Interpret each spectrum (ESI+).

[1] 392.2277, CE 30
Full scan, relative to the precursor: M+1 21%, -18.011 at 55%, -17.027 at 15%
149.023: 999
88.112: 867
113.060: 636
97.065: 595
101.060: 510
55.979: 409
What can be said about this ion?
Ion formula probably C18H34NO8+. tR 1.8 min.
Peak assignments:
88.112 C5H14N+
97.065 C6H9O+
101.060 C5H9O2+
113.060 C6H9O2+
149.023 C8H5O3+

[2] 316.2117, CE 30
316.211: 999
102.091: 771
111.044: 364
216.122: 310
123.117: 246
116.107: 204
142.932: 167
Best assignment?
Ion formula probably C16H30NO5+. The spectrum may be mixed. tR 1.8 min.
Peak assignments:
102.091 C5H12NO+
111.044 C6H7O2+
116.107 C6H14NO+
123.117 C9H15+
216.122 C10H18NO4+
316.211 precursor
Ranked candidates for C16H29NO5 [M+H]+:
COC(=O)CCC(=O)OCCN1C(C)(C)CC(O)CC1(C)C 39%
not listed 61%

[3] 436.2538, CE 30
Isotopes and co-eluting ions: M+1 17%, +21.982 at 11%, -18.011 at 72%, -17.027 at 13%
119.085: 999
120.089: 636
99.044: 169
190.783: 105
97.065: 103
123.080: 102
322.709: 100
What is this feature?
Ion formula probably C20H38NO9+. This spectrum alone may not be enough to confirm it. tR 1.8 min.
Peak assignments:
97.065 C6H9O+
99.044 C5H7O2+
119.085 C9H11+
123.080 C8H11O+

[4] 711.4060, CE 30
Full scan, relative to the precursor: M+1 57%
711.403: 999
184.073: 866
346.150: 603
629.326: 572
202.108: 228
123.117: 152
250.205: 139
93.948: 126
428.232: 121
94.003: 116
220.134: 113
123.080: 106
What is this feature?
By mass alone: 123.117 C9H15+, 123.080 C8H11O+. No confident formula. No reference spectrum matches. tR 1.8 min.

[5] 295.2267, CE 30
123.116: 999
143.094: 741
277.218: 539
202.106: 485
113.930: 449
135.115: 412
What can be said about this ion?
Composition C18H31O3+; not identified further. The spectrum may be mixed. tR 1.8 min.

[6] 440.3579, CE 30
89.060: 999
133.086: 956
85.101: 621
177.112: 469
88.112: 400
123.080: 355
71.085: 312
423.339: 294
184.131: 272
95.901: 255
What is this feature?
Ion formula probably C22H50NO7+. The spectrum may be mixed. tR 1.8 min.
Peak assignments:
71.085 C5H11+
85.101 C6H13+
89.060 C4H9O2+
123.080 C8H11O+
133.086 C6H13O3+
177.112 C8H17O4+

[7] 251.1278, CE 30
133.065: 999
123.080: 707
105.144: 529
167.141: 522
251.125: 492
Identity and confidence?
Ion formula probably C14H19O4+. The spectrum may be mixed. tR 1.8 min.
Peak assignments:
123.080 C8H11O+
133.065 C9H9O+
251.125 precursor

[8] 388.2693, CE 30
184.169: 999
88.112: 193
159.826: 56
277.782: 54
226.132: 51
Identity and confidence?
Ion formula probably C20H38NO6+. The spectrum may be mixed. tR 1.8 min.
Peak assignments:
88.112 C5H14N+
184.169 C11H22NO+

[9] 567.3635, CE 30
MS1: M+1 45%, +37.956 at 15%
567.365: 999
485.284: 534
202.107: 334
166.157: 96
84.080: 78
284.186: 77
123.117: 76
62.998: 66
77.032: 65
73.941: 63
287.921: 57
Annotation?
Likely formula C30H50N2O8 ([M+H]+, ion C30H51N2O8+). tR 1.8 min.
Peak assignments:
84.080 C5H10N+
123.117 C9H15+
202.107 C9H16NO4+
284.186 C15H26NO4+
485.284 C24H41N2O8+
567.365 precursor

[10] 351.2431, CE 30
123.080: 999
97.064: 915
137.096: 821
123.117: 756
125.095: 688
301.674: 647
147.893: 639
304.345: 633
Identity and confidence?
Ion formula probably C23H31N2O+. The spectrum may be mixed. tR 1.8 min.
Peak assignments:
97.064 C6H9O+
123.080 C8H11O+
123.117 C9H15+
137.096 C9H13O+
Ranked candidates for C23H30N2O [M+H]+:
CCCC(=O)N(c1ccccc1)C1CCN(CCc2ccccc2)CC1 13%
not listed 87%

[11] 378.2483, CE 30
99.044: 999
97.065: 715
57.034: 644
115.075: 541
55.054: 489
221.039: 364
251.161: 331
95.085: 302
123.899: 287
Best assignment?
Likely formula C18H32O7 ([M+NH4]+, ion C18H36NO7+). This scan alone may not settle the call. The spectrum may be mixed. tR 1.8 min.
Peak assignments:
55.054 C4H7+
57.034 C3H5O+
95.085 C7H11+
97.065 C6H9O+
99.044 C5H7O2+
115.075 C6H11O2+

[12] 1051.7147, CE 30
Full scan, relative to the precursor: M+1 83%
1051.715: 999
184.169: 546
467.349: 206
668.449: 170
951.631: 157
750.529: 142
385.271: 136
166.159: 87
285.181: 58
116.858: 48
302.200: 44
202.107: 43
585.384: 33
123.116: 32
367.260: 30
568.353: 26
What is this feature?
By mass alone: 166.159 C11H20N+, 123.116 C9H15+. No confident formula. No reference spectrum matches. tR 1.8 min.

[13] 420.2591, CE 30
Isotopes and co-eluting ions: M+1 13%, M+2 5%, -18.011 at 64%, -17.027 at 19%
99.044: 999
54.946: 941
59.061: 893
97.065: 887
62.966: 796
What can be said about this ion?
Ion formula probably C20H38NO8+. This scan alone may not settle the call. Much of the strong signal is not assigned to this ion. tR 1.8 min.

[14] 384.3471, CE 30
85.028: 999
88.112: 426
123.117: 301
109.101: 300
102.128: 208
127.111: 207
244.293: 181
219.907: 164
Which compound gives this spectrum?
Ion formula probably C23H46NO3+. The spectrum may be mixed. tR 1.8 min.
Peak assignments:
85.028 C4H5O2+
88.112 C5H14N+
102.128 C6H16N+
109.101 C8H13+
123.117 C9H15+
127.111 C8H15O+

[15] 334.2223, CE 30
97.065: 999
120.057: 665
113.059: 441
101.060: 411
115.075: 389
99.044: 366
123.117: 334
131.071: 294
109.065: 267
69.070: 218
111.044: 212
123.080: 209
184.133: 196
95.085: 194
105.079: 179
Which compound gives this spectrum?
Likely formula C16H28O6 ([M+NH4]+, ion C16H32NO6+). The spectrum may be mixed. tR 1.8 min.
Peak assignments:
69.070 C5H9+
95.085 C7H11+
97.065 C6H9O+
99.044 C5H7O2+
101.060 C5H9O2+
109.065 C7H9O+
111.044 C6H7O2+
113.059 C6H9O2+
115.075 C6H11O2+
120.057 C8H8O+•
123.080 C8H11O+
123.117 C9H15+
131.071 C6H11O3+
184.133 C10H18NO2+

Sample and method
Sample origin: Caenorhabditis elegans
MS platform: Thermo Orbitrap ID-X Tribrid
Material: whole worms (day 1 adults)
Genotype: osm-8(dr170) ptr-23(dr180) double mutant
Medium: NGM plates with OP50, 51 mM NaCl
Method: positive mode lipidomics, C18
Time: day 1 adult
Run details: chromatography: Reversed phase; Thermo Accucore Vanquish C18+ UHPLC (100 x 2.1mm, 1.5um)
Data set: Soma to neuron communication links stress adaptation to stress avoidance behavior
